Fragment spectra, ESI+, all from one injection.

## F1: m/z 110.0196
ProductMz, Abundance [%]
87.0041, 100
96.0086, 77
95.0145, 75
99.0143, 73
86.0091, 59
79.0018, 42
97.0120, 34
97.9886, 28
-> Reads as magnesium adduct ion (MgC2H7O2Na+). This scan alone may not settle the call. tR 5.2 min.

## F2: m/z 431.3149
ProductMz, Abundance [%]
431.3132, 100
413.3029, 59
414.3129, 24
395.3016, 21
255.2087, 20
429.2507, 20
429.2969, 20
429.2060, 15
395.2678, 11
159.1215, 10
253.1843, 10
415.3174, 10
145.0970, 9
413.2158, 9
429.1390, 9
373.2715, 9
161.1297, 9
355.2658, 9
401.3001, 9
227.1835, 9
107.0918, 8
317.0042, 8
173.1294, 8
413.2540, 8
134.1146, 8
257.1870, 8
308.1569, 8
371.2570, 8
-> Tentative composition C27H43O4+. tR 5.3 min.

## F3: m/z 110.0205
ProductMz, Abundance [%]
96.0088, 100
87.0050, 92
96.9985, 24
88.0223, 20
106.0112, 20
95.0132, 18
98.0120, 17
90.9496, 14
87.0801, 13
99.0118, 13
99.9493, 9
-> No confident match or formula. tR 5.3 min.

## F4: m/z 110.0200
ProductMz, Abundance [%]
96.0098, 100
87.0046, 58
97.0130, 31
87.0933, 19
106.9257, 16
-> Reads as magnesium adduct ion (MgC2H7O2Na+). This scan alone may not settle the call. tR 5.3 min.

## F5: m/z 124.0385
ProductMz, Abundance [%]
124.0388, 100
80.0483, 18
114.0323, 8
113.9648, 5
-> Likely nicotinic acid, O=C(O)c1cccnc1 (C6H5NO2, [M+H]+). This scan alone may not settle the call. tR 5.4 min.
Fragment ions: 80.0483: C5H6N+ | 124.0388: precursor
Chance of each structure for C6H5NO2 [M+H]+: 0.74 nicotinic acid, O=C(O)c1cccnc1 | 0.07 Isonicotinic acid, O=C(O)c1ccncc1 | 0.19 not listed

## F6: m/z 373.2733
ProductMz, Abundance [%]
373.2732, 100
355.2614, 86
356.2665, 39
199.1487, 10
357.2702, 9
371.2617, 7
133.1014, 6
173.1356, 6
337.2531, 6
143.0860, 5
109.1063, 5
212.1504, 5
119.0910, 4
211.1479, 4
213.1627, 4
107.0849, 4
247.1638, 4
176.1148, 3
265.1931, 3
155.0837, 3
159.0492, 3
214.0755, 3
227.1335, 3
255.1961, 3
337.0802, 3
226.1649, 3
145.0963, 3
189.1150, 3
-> Likely formula C24H36O3 ([M+H]+, ion C24H37O3+). tR 5.4 min.
Fragment ions: 107.0849: C8H11+ | 133.1014: C10H13+ | 143.0860: C11H11+ | 199.1487: C15H19+ | 211.1479: C16H19+ | 213.1627: C16H21+ | 337.2531: C24H33O+ | 355.2614: C24H35O2+ | 373.2732: precursor

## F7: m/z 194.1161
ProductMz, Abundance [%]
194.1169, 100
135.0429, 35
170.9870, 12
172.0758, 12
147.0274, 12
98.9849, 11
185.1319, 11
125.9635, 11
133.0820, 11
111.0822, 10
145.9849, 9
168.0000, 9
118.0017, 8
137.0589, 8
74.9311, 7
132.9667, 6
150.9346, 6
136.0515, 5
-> Composition C11H16NO2+; not identified further. This scan alone may not settle the call. tR 5.4 min.

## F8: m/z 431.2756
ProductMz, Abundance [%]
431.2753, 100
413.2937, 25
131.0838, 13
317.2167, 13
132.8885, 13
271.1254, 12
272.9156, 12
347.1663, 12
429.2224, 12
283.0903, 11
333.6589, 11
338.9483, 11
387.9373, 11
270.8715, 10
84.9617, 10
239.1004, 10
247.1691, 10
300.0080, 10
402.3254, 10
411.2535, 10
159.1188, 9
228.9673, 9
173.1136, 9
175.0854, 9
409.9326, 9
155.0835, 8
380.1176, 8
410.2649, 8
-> Composition C24H40NaO5+; not identified further. This scan alone may not settle the call. tR 5.4 min.

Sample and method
Organism: Mus musculus
Acquired on: maXis
Preparation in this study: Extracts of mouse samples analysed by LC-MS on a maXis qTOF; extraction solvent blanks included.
Sample: model: MUP-uPA; genotype: wild type
Dataset: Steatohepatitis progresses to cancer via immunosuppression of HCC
Keywords: HCC, NAFLD, NASH
